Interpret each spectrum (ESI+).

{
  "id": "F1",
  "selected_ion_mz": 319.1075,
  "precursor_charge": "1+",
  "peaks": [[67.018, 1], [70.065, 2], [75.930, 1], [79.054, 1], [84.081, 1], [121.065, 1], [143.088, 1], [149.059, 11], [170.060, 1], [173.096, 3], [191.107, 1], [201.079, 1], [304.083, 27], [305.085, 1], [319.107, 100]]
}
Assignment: Ion formula probably C19H15N2O3+. Estimated probability 0.51. Retention 2.6 min.
Peaks: 319.107 C19H15N2O3+ precursor; 304.083 C18H12N2O3+•; 149.059 C9H9O2+

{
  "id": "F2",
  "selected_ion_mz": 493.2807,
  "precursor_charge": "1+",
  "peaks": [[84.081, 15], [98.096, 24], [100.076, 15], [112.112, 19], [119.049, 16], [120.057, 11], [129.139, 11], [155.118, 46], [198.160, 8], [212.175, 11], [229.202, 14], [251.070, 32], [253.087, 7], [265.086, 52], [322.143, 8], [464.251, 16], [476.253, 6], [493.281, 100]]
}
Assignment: Tentatively O=C1C2c3cc(ccc3OC2c2ccc(O)cc2)C2CC(O)=NCCCN1CCCCNCCCN2 or a related isomer (C28H36N4O4, [M+H]+). Likely class: 2-arylbenzofuran flavonoids. Estimated probability 0.52. Retention 2.6 min.
Ranked candidates for C28H36N4O4 [M+H]+: O=C1C2c3cc(ccc3OC2c2ccc(O)cc2)C2CC(O)=NCCCN1CCCCNCCCN2 (0.35); O=C1CC2NCCCNCCCCN(CCCN1)C(=O)C=Cc1ccc(O)c(c1)Oc1ccc2cc1 (0.12); O=C1CC2NCCCNCCCCN(CCCN1)C(=O)C1c3c(cccc32)OC1c1ccc(O)cc1 (0.11); O=C1CC2NCCCCNCCCN(CCCN1)C(=O)C1c3cc2ccc3OC1c1ccc(O)cc1 (0.06); other (0.36)
Peaks: 493.281 C28H37N4O4+ precursor; 476.253 C28H34N3O4+ (NH3 lost); 322.143 C20H20NO3+; 265.086 C17H13O3+; 251.070 C16H11O3+; 229.202 C11H25N4O+; 212.175 C11H22N3O+; 198.160 C10H20N3O+; 155.118 C8H15N2O+; 129.139 C7H17N2+; 120.057 C8H8O+•; 119.049 C8H7O+; 112.112 C7H14N+; 100.076 C5H10NO+; 98.096 C6H12N+; 84.081 C5H10N+

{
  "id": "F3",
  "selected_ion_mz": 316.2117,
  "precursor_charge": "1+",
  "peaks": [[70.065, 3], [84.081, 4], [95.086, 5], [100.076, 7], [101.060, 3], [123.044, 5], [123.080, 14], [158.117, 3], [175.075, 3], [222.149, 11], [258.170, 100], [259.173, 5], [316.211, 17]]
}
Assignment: Ion formula probably C16H30NO5+. Estimated probability 0.66. Retention 2.5 min.
Peaks: 316.211 C16H30NO5+ precursor; 258.170 C13H24NO4+ (C3H6O lost); 222.149 C13H20NO2+ (C3H10O3 lost); 123.080 C8H11O+; 123.044 C7H7O2+; 100.076 C5H10NO+; 95.086 C7H11+

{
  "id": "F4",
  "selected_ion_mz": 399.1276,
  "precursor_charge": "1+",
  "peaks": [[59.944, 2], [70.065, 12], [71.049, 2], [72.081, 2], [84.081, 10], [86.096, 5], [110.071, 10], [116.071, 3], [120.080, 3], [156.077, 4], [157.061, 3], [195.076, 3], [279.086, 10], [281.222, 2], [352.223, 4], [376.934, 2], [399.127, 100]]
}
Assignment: [M+Na]+ of C17H20N4O6, probably Riboflavin, Cc1cc2nc3c(=O)[nH]c(=O)nc-3n(CC(O)C(O)C(O)CO)c2cc1C. Estimated probability 0.71. Retention 2.5 min.
Ranked candidates for C17H20N4O6 [M+Na]+: Riboflavin, Cc1cc2nc3c(=O)[nH]c(=O)nc-3n(CC(O)C(O)C(O)CO)c2cc1C (0.71); other (0.29)
Peaks: 399.127 C17H20N4NaO6+ precursor; 195.076 C9H11N2O3+; 157.061 C6H9N2O3+; 156.077 C6H10N3O2+; 120.080 C8H10N+; 116.071 C5H10NO2+; 110.071 C5H8N3+; 86.096 C5H12N+; 84.081 C5H10N+; 72.081 C4H10N+; 71.049 C4H7O+; 70.065 C4H8N+

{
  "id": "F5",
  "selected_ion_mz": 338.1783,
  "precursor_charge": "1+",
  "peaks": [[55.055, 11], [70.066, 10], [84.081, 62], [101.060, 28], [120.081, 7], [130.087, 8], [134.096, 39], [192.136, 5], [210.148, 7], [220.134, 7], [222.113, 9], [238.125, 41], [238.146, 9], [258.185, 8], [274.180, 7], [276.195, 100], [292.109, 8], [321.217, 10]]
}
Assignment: Ranked ion formulas (unconfirmed): C18H28NO3S+, score 0.79. Top candidate: [M+H]+ of C18H27NO3S. Assuming C18H28NO3S+: peaks explained: 276.195 C17H26NO2+, 274.180 C17H24NO2+, 258.185 C17H24NO+, 238.146 C10H24NO3S+, 238.125 C13H20NOS+, 220.134 C13H18NO2+, 210.148 C12H20NO2+, 134.096 C9H12N+, 130.087 C6H12NO2+, 120.081 C8H10N+, 101.060 C5H9O2+, 84.081 C5H10N+, 70.066 C4H8N+, 55.055 C4H7+. Retention 2.5 min.

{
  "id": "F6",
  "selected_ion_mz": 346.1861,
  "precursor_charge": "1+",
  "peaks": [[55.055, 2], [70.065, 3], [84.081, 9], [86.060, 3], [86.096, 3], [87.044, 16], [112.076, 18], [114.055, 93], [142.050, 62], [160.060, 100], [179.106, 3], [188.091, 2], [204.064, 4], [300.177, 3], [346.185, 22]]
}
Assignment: Small ions: 142.050 C6H8NO3+, 114.055 C5H8NO2+, 112.076 C6H10NO+, 87.044 C4H7O2+, 84.081 C5H10N+. Retention 2.6 min.

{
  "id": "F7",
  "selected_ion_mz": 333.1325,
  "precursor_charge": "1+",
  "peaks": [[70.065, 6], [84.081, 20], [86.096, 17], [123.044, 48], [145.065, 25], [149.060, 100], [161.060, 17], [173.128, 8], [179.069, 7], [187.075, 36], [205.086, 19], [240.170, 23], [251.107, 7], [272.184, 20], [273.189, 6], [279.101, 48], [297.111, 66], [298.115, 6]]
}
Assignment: Neutral losses: 2 H2O to 297.111, 3 H2O to 279.101, C6H10O4 to 187.075. Small ions: 123.044 C7H7O2+, 86.096 C5H12N+, 84.081 C5H10N+, 70.065 C4H8N+. Retention 2.7 min.

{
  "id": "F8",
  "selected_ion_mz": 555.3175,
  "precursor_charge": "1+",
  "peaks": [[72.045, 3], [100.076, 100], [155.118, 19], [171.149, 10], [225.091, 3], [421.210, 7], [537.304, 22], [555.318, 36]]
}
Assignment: Ion formula probably C30H43N4O6+. This scan alone may not settle the call. Estimated probability 0.69. Retention 2.5 min.
Peaks: 555.318 C30H43N4O6+ precursor; 421.210 C25H29N2O4+; 171.149 C9H19N2O+; 155.118 C8H15N2O+; 100.076 C5H10NO+

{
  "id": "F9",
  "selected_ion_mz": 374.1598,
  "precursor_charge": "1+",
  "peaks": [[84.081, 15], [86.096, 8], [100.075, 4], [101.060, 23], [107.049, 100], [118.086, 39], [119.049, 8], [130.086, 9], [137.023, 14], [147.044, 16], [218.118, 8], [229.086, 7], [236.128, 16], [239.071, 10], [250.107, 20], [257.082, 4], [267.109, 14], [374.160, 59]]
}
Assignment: Ion formula probably C20H24NO6+. Estimated probability 0.68. Retention 2.7 min.
Ranked candidates for C20H23NO6 [M+H]+: O=C(O)CCCCNC(Cc1ccc(O)cc1)C(=O)c1ccc(O)cc1O (in silico) (0.12); other (0.88)
Peaks: 374.160 C20H24NO6+ precursor; 267.109 C13H17NO5+•; 257.082 C15H13O4+; 250.107 C13H16NO4+; 239.071 C15H11O3+; 236.128 C13H18NO3+; 229.086 C14H13O3+; 218.118 C13H16NO2+; 147.044 C9H7O2+; 137.023 C7H5O3+; 130.086 C6H12NO2+; 119.049 C8H7O+; 118.086 C5H12NO2+; 107.049 C7H7O+; 101.060 C5H9O2+; 86.096 C5H12N+; 84.081 C5H10N+

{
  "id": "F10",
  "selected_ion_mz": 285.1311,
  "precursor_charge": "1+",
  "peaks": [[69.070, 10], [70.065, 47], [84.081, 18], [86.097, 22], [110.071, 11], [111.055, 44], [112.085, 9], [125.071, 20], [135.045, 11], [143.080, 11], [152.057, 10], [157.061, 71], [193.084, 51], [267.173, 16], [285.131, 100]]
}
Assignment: Small ions: 125.071 C6H9N2O+, 111.055 C5H7N2O+, 110.071 C5H8N3+, 86.097 C5H12N+, 84.081 C5H10N+, 70.065 C4H8N+, 69.070 C5H9+. Retention 2.6 min.

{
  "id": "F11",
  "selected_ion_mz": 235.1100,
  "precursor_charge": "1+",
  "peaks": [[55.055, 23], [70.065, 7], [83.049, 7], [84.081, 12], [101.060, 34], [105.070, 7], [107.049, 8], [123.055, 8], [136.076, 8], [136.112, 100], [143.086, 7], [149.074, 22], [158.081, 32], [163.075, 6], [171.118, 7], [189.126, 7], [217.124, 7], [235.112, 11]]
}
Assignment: Ion formula probably C9H19N2O3S+. Estimated probability 0.74. Retention 2.5 min.
Peaks: 235.112 C9H19N2O3S+ precursor; 158.081 C7H12NO3+ (C2H7NS lost); 149.074 C5H13N2OS+ (C4H6O2 lost); 136.112 C9H14N+ (H5NO3S lost); 136.076 C8H10NO+ (CH9NO2S lost); 123.055 C6H7N2O+; 107.049 C7H7O+; 105.070 C8H9+; 101.060 C5H9O2+; 84.081 C5H10N+; 83.049 C5H7O+; 70.065 C4H8N+; 55.055 C4H7+

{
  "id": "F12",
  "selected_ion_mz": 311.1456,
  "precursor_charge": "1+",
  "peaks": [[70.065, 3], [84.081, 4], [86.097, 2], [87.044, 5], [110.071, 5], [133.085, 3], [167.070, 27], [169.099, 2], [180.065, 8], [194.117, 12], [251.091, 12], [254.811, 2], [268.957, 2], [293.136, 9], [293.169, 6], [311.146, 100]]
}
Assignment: Ranked ion formulas (unconfirmed): C12H19N6O4+, score 0.81. Top candidate: [M+H]+ of C12H18N6O4. Assuming C12H19N6O4+: main product ions: 293.136 C12H17N6O3+, 180.065 C9H10NO3+, 133.085 C6H13O3+, 110.071 C5H8N3+, 87.044 C4H7O2+, 86.097 C5H12N+, 84.081 C5H10N+, 70.065 C4H8N+. Neutral losses: H2O to 293.136. Retention 2.6 min.

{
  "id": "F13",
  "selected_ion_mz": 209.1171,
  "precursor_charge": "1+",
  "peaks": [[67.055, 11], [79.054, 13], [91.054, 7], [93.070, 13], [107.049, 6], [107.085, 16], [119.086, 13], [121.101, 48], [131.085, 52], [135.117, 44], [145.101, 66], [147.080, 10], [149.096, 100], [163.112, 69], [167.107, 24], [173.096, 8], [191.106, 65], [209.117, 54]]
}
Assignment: Tentatively 12-hydroxyjasmonic acid, O=C(O)CC1CCC(=O)C1CC=CCCO or a related isomer (C12H18O4, [M+H-H2O]+). Estimated probability 0.63. Retention 2.7 min.
Ranked candidates for C12H18O4 [M+H-H2O]+: 12-hydroxyjasmonic acid, O=C(O)CC1CCC(=O)C1CC=CCCO (0.22); 4'-hydroxyjasmonic acid, CC(O)C=CCC1C(=O)CCC1CC(=O)O (0.06); other (0.72)
Peaks: 209.117 C12H17O3+ precursor; 191.106 C12H15O2+ (H2O lost); 173.096 C12H13O+ (2 H2O lost); 167.107 C10H15O2+ (C2H2O lost); 163.112 C11H15O+ (CH2O2 lost); 149.096 C10H13O+ (C2H4O2 lost); 147.080 C10H11O+ (C2H6O2 lost); 145.101 C11H13+ (CH2O2 + H2O lost); 135.117 C10H15+ (C2H2O3 lost); 131.085 C10H11+ (C2H6O3 lost); 121.101 C9H13+ (C3H4O3 lost); 119.086 C9H11+ (C3H6O3 lost); 107.085 C8H11+; 107.049 C7H7O+; 93.070 C7H9+; 91.054 C7H7+; 79.054 C6H7+; 67.055 C5H7+

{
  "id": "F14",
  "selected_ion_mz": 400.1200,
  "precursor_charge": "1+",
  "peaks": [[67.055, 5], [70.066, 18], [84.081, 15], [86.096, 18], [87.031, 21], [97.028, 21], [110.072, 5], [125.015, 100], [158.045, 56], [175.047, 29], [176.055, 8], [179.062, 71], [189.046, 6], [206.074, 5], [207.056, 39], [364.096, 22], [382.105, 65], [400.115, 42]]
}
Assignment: Ion formula probably C15H23NNaO10+. This ion alone may not settle the call. Retention 2.6 min.

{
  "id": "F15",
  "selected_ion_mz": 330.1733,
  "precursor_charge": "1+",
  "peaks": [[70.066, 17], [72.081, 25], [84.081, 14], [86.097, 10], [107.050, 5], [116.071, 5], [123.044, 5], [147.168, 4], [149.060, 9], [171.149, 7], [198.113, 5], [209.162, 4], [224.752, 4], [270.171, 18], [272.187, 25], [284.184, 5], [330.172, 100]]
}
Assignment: Small ions: 123.044 C7H7O2+, 116.071 C5H10NO2+, 107.050 C7H7O+, 86.097 C5H12N+, 84.081 C5H10N+, 72.081 C4H10N+, 70.066 C4H8N+. Retention 2.5 min.

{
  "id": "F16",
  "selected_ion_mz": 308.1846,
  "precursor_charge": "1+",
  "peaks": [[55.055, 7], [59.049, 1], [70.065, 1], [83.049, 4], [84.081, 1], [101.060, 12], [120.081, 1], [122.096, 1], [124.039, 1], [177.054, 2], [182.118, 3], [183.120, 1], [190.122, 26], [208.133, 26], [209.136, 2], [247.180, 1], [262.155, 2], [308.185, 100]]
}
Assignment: Ion formula probably C17H26NO4+. Estimated probability 0.77. Retention 2.6 min.
Peaks: 308.185 C17H26NO4+ precursor; 208.133 C12H18NO2+; 190.122 C12H16NO+; 182.118 C10H16NO2+; 177.054 C10H9O3+; 101.060 C5H9O2+; 84.081 C5H10N+; 83.049 C5H7O+; 70.065 C4H8N+; 55.055 C4H7+

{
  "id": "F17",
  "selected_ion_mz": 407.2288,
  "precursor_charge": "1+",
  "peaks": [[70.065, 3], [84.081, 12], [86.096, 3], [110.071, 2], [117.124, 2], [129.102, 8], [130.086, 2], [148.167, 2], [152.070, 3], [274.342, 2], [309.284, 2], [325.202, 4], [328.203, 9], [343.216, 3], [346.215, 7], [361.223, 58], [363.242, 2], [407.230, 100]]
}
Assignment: Ranked ion formulas (unconfirmed): C20H31N4O5+, score 0.27. Neutral losses: CH2O2 to 361.223. Small ions: 152.070 C8H10NO2+, 129.102 C6H13N2O+, 86.096 C5H12N+, 84.081 C5H10N+, 70.065 C4H8N+. Retention 2.5 min.

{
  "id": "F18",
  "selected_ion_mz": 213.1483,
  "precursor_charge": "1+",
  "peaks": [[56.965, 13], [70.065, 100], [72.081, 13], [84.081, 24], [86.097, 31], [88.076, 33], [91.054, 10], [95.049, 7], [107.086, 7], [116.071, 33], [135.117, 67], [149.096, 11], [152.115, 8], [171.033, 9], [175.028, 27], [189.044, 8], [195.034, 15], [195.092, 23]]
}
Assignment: Small ions: 135.117 C10H15+, 95.049 C6H7O+. Retention 2.7 min.

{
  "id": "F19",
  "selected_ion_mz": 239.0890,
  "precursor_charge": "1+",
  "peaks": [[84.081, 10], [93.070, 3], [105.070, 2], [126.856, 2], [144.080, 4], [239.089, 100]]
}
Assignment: Small ions: 144.080 C10H10N+, 93.070 C7H9+, 84.081 C5H10N+. Retention 2.6 min.

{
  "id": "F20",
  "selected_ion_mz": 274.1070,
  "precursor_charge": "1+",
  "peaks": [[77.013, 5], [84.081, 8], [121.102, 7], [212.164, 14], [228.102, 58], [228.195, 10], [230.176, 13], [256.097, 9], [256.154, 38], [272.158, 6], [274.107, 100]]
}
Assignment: Ion C15H16NO4+, likely [M+H]+ of C15H15NO4; structure open. This scan alone may not settle the call. Estimated probability 0.71. Retention 2.7 min.
Peaks: 274.107 C15H16NO4+ precursor; 256.097 C15H14NO3+ (H2O lost); 228.102 C14H14NO2+ (CH2O2 lost); 121.102 C9H13+; 84.081 C5H10N+

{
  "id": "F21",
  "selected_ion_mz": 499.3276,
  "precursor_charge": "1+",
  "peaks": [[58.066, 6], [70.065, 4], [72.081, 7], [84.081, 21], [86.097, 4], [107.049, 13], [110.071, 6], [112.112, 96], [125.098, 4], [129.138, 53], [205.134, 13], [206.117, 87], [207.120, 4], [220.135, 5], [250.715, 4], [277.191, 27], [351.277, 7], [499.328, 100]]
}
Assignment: Tentatively O=C(CCc1ccccc1O)NCCCNCCCCNCCCNC(=O)CCc1ccccc1O or a related isomer (C28H42N4O4, [M+H]+). Likely class: Phenols. Estimated probability 0.51. Retention 2.5 min.
Ranked candidates for C28H42N4O4 [M+H]+: O=C(CCc1ccccc1O)NCCCNCCCCNCCCNC(=O)CCc1ccccc1O (0.17); NCCCNCCCCN(CCCNC(=O)CCc1ccc(O)cc1)C(=O)CCc1ccc(O)cc1 (in silico) (0.07); O=C(CCc1ccc(O)cc1)NCCCNCCCCNCCCNC(=O)CCc1ccc(O)cc1 (0.04); other (0.72)
Peaks: 499.328 C28H43N4O4+ precursor; 277.191 C16H25N2O2+; 206.117 C12H16NO2+; 205.134 C12H17N2O+; 129.138 C7H17N2+; 112.112 C7H14N+; 110.071 C5H8N3+; 107.049 C7H7O+; 86.097 C5H12N+; 84.081 C5H10N+; 72.081 C4H10N+; 70.065 C4H8N+; 58.066 C3H8N+

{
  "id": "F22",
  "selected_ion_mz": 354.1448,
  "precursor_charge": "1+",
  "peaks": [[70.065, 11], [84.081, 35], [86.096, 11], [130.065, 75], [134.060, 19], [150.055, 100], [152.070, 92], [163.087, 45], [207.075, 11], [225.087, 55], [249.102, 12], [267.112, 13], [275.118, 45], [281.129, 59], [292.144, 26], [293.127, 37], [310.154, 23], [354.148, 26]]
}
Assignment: Ion C19H20N3O4+, likely [M+H]+ of C19H19N3O4; structure open. Estimated probability 0.86. Retention 2.6 min.
Ranked candidates for C19H19N3O4 [M+H]+: Cc1ncc(CO)c(C2NC(C(=O)O)Cc3c2[nH]c2ccccc32)c1O (0.46); Cc1ncc(CO)c(C=NC(Cc2c[nH]c3ccccc23)C(=O)O)c1O (0.09); O=C(O)C1=CC(=CC=NC(Cc2c[nH]c3ccccc23)C(=O)O)CCN1 (0.03); other (0.42)
Peaks: 354.148 C19H20N3O4+ precursor; 310.154 C18H20N3O2+ (CO2 lost); 293.127 C18H17N2O2+ (CH3NO2 lost); 292.144 C18H18N3O+ (CH2O3 lost); 281.129 C17H17N2O2+ (C2H3NO2 lost); 275.118 C18H15N2O+ (CH5NO3 lost); 267.112 C16H15N2O2+ (C3H5NO2 lost); 249.102 C16H13N2O+; 225.087 C10H13N2O4+; 163.087 C9H11N2O+; 152.070 C8H10NO2+; 150.055 C8H8NO2+; 134.060 C8H8NO+; 130.065 C9H8N+; 86.096 C5H12N+; 84.081 C5H10N+; 70.065 C4H8N+

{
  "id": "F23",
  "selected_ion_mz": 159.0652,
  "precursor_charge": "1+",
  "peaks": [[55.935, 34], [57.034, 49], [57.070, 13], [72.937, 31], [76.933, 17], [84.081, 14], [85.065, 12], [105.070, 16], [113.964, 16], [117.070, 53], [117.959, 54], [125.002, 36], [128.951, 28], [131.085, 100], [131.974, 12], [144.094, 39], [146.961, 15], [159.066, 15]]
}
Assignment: Neutral losses: C2H2O3 to 85.065. Small ions: 105.070 C8H9+, 85.065 C5H9O+, 57.070 C4H9+, 57.034 C3H5O+. Retention 2.6 min.

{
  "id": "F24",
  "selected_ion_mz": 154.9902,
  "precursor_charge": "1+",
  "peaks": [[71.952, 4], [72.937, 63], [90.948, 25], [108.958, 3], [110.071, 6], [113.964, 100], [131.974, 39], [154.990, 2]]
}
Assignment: Likely inorganic or metal-containing ion. Estimated probability 0.80. Retention 2.5 min.

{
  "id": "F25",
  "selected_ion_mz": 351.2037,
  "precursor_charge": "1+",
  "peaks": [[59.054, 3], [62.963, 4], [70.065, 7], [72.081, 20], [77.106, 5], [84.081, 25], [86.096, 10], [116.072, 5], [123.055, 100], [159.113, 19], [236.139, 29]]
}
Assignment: Ion formula probably C17H27N4O4+. This scan alone may not settle the call. Estimated probability 0.76. Retention 2.5 min.
Peaks: 236.139 C12H18N3O2+; 159.113 C7H15N2O2+; 123.055 C6H7N2O+; 86.096 C5H12N+; 84.081 C5H10N+; 72.081 C4H10N+; 70.065 C4H8N+

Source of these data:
Sample origin: Mus musculus
Instrument: Q Exactive
Preparation in this study: Stool extracted with methanol-water (1:1); LC-MS/MS on Q Exactive, C18 reverse phase column, positive mode, sulfa drug internal standards.
This injection: material: stool; treatment: BBS (control); sleep: sleep deprivation; time: surgery; strain: C57BL/6N; extract: methanol-water (1:1); method: C18 reverse phase, positive mode, Q Exactive; latitude and longitude as deposited: 42.06 N, 87.67 W
Project: ONR Primary - Stool
Repository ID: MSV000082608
